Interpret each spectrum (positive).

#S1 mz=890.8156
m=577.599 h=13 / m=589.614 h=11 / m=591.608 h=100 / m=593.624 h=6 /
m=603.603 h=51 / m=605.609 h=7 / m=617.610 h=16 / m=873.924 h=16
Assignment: Best ion formula, uncertain: C56H108NO6+. Retention 1712 s.
Peak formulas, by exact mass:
  591.608 = C40H79O2+
  593.624 = C40H81O2+

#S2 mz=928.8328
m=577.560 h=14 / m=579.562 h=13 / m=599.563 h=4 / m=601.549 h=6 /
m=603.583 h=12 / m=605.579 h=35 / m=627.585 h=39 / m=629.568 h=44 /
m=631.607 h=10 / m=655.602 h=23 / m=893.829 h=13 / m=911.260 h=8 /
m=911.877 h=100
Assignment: Best ion formula, uncertain: C59H110NO6+. This scan alone may not settle the call. Retention 1709 s.

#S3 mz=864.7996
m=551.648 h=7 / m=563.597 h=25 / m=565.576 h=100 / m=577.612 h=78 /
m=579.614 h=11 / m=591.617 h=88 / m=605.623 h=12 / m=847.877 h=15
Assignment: Best ion formula, uncertain: C54H106NO6+. This scan alone may not settle the call. Retention 1712 s.

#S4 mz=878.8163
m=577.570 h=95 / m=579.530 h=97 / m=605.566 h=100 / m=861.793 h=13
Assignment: The ion is C55H108NO6+. Retention 1733 s.

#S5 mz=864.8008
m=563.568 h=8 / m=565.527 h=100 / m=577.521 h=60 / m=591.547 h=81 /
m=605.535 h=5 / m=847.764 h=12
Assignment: The ion is C54H106NO6+. Retention 1703 s.

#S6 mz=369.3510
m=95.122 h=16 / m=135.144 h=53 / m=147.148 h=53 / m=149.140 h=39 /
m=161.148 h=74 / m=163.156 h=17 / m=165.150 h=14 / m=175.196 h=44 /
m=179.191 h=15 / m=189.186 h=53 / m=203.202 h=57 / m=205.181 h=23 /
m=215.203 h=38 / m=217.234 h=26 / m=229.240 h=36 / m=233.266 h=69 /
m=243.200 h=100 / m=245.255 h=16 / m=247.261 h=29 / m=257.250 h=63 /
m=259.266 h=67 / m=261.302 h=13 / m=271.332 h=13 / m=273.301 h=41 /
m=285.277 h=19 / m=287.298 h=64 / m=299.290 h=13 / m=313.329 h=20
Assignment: The ion is C27H45+. This scan alone may not settle the call. Much of the strong signal is not assigned to this ion. Retention 1714 s.

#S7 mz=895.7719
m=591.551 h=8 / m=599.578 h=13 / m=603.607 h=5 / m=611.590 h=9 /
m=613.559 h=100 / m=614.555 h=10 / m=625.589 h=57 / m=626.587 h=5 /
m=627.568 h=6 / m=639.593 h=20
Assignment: The ion is C56H104NaO6+. This scan alone may not settle the call. Retention 1709 s.

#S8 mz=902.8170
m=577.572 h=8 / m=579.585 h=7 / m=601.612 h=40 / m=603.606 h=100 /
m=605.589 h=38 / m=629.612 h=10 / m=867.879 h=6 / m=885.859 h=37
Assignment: Best ion formula, uncertain: C57H108NO6+. Retention 1708 s.
Peak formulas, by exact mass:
  579.585 = C42H75+
  603.606 = C41H79O2+
  605.589 = C40H77O3+
  629.612 = C42H79NO2+•

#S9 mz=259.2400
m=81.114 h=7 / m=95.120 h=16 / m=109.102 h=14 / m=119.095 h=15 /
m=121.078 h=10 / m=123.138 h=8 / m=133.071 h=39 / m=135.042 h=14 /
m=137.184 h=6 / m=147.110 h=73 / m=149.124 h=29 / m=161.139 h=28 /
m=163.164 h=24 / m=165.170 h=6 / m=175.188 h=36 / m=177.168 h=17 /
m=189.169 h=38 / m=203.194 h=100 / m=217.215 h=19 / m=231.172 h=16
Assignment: Fragments with one fitting formula: 109.102 C8H13+. Retention 1717 s.

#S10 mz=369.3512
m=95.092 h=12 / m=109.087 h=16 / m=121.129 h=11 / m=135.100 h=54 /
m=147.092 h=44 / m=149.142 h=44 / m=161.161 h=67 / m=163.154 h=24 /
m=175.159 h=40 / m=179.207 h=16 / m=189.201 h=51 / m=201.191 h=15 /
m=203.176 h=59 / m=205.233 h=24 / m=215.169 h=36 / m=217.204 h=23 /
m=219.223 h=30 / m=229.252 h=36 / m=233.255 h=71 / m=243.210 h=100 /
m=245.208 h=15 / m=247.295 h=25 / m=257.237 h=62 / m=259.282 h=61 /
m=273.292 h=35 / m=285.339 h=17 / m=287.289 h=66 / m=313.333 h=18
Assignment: Best ion formula, uncertain: C27H45+. Much of the strong signal is not assigned to this ion. Retention 1705 s.

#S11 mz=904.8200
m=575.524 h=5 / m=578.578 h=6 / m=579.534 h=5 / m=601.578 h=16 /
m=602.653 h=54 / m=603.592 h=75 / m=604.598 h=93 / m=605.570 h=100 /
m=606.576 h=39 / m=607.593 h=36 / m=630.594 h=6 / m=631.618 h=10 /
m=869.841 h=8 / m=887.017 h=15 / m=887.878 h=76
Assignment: Best ion formula, uncertain: C57H108NO6+. What was isolated is the M+2 isotope of that ion. Retention 1701 s.

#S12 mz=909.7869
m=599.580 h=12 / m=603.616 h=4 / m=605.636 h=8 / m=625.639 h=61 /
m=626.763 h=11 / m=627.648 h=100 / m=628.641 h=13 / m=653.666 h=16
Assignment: The ion is C57H106NaO6+. This scan alone may not settle the call. Retention 1725 s.

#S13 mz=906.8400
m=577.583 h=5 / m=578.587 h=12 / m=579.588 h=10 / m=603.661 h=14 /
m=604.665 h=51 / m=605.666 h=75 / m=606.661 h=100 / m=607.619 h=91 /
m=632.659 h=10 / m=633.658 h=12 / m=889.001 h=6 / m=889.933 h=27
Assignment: Best ion formula, uncertain: C57H110NO6+. What was isolated is the M+2 isotope of that ion. Retention 1725 s.

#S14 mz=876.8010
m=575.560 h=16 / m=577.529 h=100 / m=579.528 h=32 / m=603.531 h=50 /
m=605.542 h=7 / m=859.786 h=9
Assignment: Best ion formula, uncertain: C55H106NO6+. This scan alone may not settle the call. Retention 1708 s.

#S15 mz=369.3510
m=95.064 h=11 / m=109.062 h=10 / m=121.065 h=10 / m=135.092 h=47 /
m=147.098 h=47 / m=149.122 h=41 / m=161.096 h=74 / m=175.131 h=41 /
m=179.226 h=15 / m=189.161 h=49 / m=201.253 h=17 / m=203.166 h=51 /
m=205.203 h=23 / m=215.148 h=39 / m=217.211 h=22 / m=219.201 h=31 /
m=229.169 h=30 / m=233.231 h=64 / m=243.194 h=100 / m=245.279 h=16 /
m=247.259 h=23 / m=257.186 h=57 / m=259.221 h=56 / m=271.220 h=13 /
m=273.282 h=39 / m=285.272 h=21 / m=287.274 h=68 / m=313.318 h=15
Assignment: Best ion formula, uncertain: C27H45+. This scan alone may not settle the call. Much of the strong signal is not assigned to this ion. Retention 1723 s.

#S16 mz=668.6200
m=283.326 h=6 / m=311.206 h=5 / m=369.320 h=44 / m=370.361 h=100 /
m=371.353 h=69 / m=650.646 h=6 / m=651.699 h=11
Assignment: Best ion formula, uncertain: C41H82NO5+. This scan alone may not settle the call. Much of the strong signal is not assigned to this ion. Retention 1713 s.

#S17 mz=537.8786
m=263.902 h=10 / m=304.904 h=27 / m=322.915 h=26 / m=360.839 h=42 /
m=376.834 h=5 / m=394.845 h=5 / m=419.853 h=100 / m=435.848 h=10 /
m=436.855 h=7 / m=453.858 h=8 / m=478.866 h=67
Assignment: Reads as inorganic or metal-containing ion. Estimated probability 0.80. Retention 1706 s.

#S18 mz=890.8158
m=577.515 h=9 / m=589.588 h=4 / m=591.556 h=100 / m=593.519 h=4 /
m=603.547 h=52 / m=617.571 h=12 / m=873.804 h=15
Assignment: The ion is C56H108NO6+. This scan alone may not settle the call. Retention 1704 s.

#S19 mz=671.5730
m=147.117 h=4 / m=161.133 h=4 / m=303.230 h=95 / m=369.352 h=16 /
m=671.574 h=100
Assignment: Tentatively the lipid CE 18:2 (C45H76O2, [M+Na]+). Estimated probability 0.58. Retention 1721 s.
Peak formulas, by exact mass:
  147.117 = C11H15+
  161.133 = C12H17+
  303.230 = C18H32NaO2+
  369.352 = C27H45+
  671.574 = precursor

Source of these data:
MS platform: LTQ Velos ETD
Sample metadata: method: LC-MS/MS lipidomics positive mode; run type: pooled QC
Project: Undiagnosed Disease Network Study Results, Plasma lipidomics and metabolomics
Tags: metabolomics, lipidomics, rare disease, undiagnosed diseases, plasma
